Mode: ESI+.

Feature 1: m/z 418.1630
51.071 = 3
80.041 = 3
90.977 = 23
91.891 = 4
146.987 = 4
168.058 = 100 "C9H11ClN+"
169.061 = 7
170.055 = 17
173.813 = 5
186.068 = 19 "C9H13ClNO+"
272.809 = 4
282.726 = 4
282.906 = 8
350.893 = 5
362.100 = 8 "C15H21ClNO7+ (loss of C4H8)"
388.722 = 4
389.032 = 4
418.163 = 15 "C19H29ClNO7+ (precursor)"
[M+H]+ of C19H28ClNO7; probably CC(NC(C)(C)C)C(OC1OC(C(=O)O)C(O)C(O)C1O)c1cccc(Cl)c1 or a near isomer. Estimated probability 0.71. Observed at 166 s.
Structure candidates for C19H28ClNO7 [M+H]+, most likely first: 71% CC(NC(C)(C)C)C(OC1OC(C(=O)O)C(O)C(O)C1O)c1cccc(Cl)c1; 5% CC(C(O)c1cccc(Cl)c1)N(C1OC(C(=O)O)C(O)C(O)C1O)C(C)(C)C; 24% none of these

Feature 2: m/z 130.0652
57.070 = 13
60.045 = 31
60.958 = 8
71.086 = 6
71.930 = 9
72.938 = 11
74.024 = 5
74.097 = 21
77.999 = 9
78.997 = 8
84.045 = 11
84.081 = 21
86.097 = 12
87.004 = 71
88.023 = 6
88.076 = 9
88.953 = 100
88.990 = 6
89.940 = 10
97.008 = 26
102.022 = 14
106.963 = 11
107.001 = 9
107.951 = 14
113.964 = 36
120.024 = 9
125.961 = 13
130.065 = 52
Ion formula probably C9H8N+. Possibly formed in the source. Some main peaks are unassigned, so the spectrum may be mixed. Observed at 161 s.

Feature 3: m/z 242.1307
57.070 = 8 "C4H9+"
115.055 = 1
131.073 = 3
151.031 = 2
168.058 = 100 "C9H11ClN+ (loss of C4H10O)"
169.023 = 2
169.061 = 10
170.055 = 15
185.056 = 1
186.050 = 16
186.068 = 29 "C9H13ClNO+ (loss of C4H8)"
187.053 = 1
187.072 = 3
188.065 = 5
242.131 = 18 "C13H21ClNO+ (precursor)"
[M+H]+ of C13H20ClNO; best candidate, uncertain: threo-Dihydrobupropion, CC(NC(C)(C)C)C(O)c1cccc(Cl)c1. Estimated probability 0.67. Observed at 181 s.
Structure candidates for C13H20ClNO [M+H]+, most likely first: 67% threo-Dihydrobupropion, CC(NC(C)(C)C)C(O)c1cccc(Cl)c1; 33% none of these

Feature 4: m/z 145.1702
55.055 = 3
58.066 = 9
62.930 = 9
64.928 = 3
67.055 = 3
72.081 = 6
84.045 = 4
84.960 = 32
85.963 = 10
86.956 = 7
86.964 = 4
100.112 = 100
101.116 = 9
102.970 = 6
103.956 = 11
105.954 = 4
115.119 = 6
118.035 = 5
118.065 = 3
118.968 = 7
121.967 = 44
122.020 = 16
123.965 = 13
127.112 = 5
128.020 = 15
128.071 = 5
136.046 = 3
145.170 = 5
Likely formula C8H20N2 ([M+H]+, ion C8H21N2+). Some main peaks are unassigned, so the spectrum may be mixed. Observed at 159 s.

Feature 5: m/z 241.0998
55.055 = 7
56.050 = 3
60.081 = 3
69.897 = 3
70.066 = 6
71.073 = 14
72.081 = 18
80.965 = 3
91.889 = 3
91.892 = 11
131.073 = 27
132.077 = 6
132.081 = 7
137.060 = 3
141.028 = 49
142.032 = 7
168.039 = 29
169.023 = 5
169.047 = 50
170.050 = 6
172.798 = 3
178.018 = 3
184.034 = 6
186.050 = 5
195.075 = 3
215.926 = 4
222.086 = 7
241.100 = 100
Fragments with one fitting formula: 137.060 C8H9O2+, 132.081 C9H10N+, 72.081 C4H10N+, 70.066 C4H8N+, 60.081 C3H10N+, 56.050 C3H6N+, 55.055 C4H7+. Observed at 162 s.

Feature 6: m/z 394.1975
59.963 = 4
61.911 = 4
80.948 = 5
86.097 = 11 "C5H12N+"
91.054 = 6 "C7H7+"
120.081 = 57 "C8H10N+"
121.084 = 5
128.954 = 5
130.065 = 4 "C9H8N+"
175.087 = 24 "C10H11N2O+"
190.087 = 9 "C11H12NO2+"
217.097 = 10 "C12H13N2O2+"
235.108 = 100 "C12H15N2O3+"
235.923 = 4
236.111 = 16
263.103 = 8 "C13H15N2O4+"
Likely formula C19H27N3O6 ([M+H]+, ion C19H28N3O6+). Estimated probability 0.97. Observed at 170 s.
Structure candidates for C19H27N3O6 [M+H]+, most likely first: 30% Asp-Phe-Leu, CC(C)CC(NC(=O)C(Cc1ccccc1)NC(=O)C(N)CC(=O)O)C(=O)O; 18% Asp-Phe-Ile, CCC(C)C(NC(=O)C(Cc1ccccc1)NC(=O)C(N)CC(=O)O)C(=O)O; 52% none of these

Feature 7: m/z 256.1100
55.055 = 1
71.073 = 2
72.081 = 2
73.065 = 3
131.073 = 2
139.031 = 4
151.031 = 2
166.042 = 4
167.026 = 1
167.050 = 5
168.058 = 100 "C9H11ClN+ (loss of C4H8O2)"
184.053 = 2
186.068 = 9 "C9H13ClNO+ (loss of C4H6O)"
220.089 = 1
238.099 = 55 "C13H17ClNO+ (loss of H2O)"
239.103 = 9
240.096 = 10
240.115 = 6
256.110 = 2 "C13H19ClNO2+ (precursor)"
[M+H]+ of C13H18ClNO2; best candidate, uncertain: Radafaxine, CC1NC(C)(C)COC1(O)c1cccc(Cl)c1. Estimated probability 0.65. Observed at 167 s.
Structure candidates for C13H18ClNO2 [M+H]+, most likely first: 65% Radafaxine, CC1NC(C)(C)COC1(O)c1cccc(Cl)c1; 10% hydroxybupropion, CC(NC(C)(C)CO)C(=O)c1cccc(Cl)c1; 9% 2-(4-chlorophenyl)-3,5,5-trimethylmorpholin-2-ol, CC1NC(C)(C)COC1(O)c1ccc(Cl)cc1; 16% none of these

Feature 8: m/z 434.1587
66.067 = 2
73.029 = 6 "C3H5O2+"
81.080 = 2
85.029 = 13 "C4H5O2+"
90.977 = 8
113.023 = 9 "C5H5O3+"
131.034 = 4
141.019 = 6 "C6H5O4+"
159.029 = 7 "C6H7O5+"
168.058 = 100 "C9H11ClN+"
169.061 = 13
170.055 = 13
186.068 = 18 "C9H13ClNO+"
195.090 = 3
209.226 = 3
220.935 = 5
235.930 = 3
240.115 = 5 "C13H19ClNO+"
258.126 = 4 "C13H21ClNO2+"
258.889 = 3
337.789 = 3
416.147 = 3
426.989 = 3
434.158 = 25 "C19H29ClNO8+ (precursor)"
Ion formula probably C19H29ClNO8+. Estimated probability 0.70. Observed at 161 s.

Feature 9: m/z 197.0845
58.066 = 9 "C3H8N+"
59.074 = 4
62.982 = 6
90.977 = 6
91.054 = 70 "C7H7+"
105.034 = 9
106.992 = 9
110.857 = 4
113.869 = 4
113.989 = 3
125.003 = 7 "C6H4ClN+•"
126.956 = 5
137.096 = 4
153.139 = 7
154.042 = 22 "C8H9ClN+ (loss of C2H5N)"
156.039 = 5
158.003 = 12
168.077 = 4
168.162 = 4
170.908 = 4
174.985 = 5
197.084 = 100 "C10H14ClN2+ (precursor)"
Tentatively 1-(3-Chlorophenyl)piperazine, Clc1cccc(N2CCNCC2)c1 or a related isomer (C10H13ClN2, [M+H]+). A better scan would help confirm this. Estimated probability 0.54. Observed at 163 s.
Structure candidates for C10H13ClN2 [M+H]+, most likely first: 26% 1-(3-Chlorophenyl)piperazine, Clc1cccc(N2CCNCC2)c1; 8% Para-Chlorophenylpiperazine, Clc1ccc(N2CCNCC2)cc1; 66% none of these

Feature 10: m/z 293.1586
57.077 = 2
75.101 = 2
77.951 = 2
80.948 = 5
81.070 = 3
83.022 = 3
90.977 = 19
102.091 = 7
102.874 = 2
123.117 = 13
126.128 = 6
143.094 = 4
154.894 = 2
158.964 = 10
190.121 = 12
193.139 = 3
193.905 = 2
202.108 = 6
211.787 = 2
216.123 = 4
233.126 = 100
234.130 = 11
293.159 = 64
Fragments with one fitting formula: 126.128 C8H16N+, 123.117 C9H15+, 102.091 C5H12NO+. Observed at 159 s.

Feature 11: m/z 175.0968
54.059 = 3
55.055 = 23 "C4H7+"
58.066 = 4
64.022 = 5
73.065 = 11 "C4H9O+"
78.913 = 4
83.049 = 24 "C5H7O+ (loss of C3H8O3)"
97.008 = 4
97.065 = 19 "C6H9O+ (loss of C2H6O3)"
106.992 = 7
111.044 = 100 "C6H7O2+ (loss of C2H8O2)"
115.076 = 90 "C6H11O2+ (loss of C2H4O2)"
125.003 = 11
129.055 = 35 "C6H9O3+ (loss of C2H6O)"
130.833 = 4
143.071 = 39 "C7H11O3+ (loss of CH4O)"
146.962 = 5
155.829 = 5
158.003 = 5
161.081 = 19 "C7H13O4+ (loss of CH2)"
Likely Dimethyl adipate, COC(=O)CCCCC(=O)OC (C8H14O4, [M+H]+). Class: Fatty Acyls. Estimated probability 0.76. Observed at 196 s.
Structure candidates for C8H14O4 [M+H]+, most likely first: 76% Dimethyl adipate, COC(=O)CCCCC(=O)OC; 24% none of these

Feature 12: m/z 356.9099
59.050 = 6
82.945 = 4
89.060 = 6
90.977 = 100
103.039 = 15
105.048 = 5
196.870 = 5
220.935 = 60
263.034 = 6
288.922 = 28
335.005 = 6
Fragments with one fitting formula: 103.039 C4H7O3+, 89.060 C4H9O2+, 59.050 C3H7O+. Observed at 169 s.

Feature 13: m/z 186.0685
56.050 = 1
72.081 = 4
73.040 = 1
81.070 = 1
84.960 = 8
98.097 = 2
100.112 = 1
100.989 = 4
102.970 = 2
109.065 = 1
114.092 = 1
115.054 = 6
115.123 = 2
116.062 = 5
116.107 = 1
116.952 = 2
119.975 = 2
129.020 = 1
132.081 = 2
141.139 = 2
143.997 = 1
151.031 = 11 "C9H8Cl+ (loss of H2O + NH3)"
152.034 = 1
153.028 = 1
163.940 = 1
168.058 = 100 "C9H11ClN+ (loss of H2O)"
169.061 = 10
170.055 = 14
Likely formula C9H12ClNO ([M+H]+, ion C9H13ClNO+). Estimated probability 0.90. Observed at 182 s.
Structure candidates for C9H12ClNO [M+H]+, most likely first: 11% 2-amino-1-(4-chlorophenyl)propan-1-ol, CC(N)C(O)c1ccc(Cl)cc1; 3% 2-amino-1-(2-chlorophenyl)-1-propanol, CC(N)C(O)c1ccccc1Cl; 86% none of these

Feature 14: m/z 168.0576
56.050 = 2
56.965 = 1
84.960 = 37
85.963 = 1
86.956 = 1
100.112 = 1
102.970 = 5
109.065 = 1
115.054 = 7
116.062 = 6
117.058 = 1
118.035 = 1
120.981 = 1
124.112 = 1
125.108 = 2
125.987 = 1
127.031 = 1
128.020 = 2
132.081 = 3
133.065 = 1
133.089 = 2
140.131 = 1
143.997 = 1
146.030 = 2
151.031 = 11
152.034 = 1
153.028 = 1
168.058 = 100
Composition C9H11ClN+; not identified further. Another ion of the same compound would help confirm this. Observed at 182 s.

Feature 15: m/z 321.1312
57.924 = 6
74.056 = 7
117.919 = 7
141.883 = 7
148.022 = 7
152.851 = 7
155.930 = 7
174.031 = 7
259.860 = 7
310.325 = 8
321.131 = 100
Composition C15H22NaO6+; not identified further. Another ion of the same compound would help confirm this. Observed at 176 s.

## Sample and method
Organism or sample type: Homo sapiens
Acquired on: Q Exactive
Study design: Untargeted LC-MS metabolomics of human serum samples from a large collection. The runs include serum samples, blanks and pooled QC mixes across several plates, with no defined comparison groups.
Material: serum
Data set: U19 T1000 Serum Untargeted Metabolomics
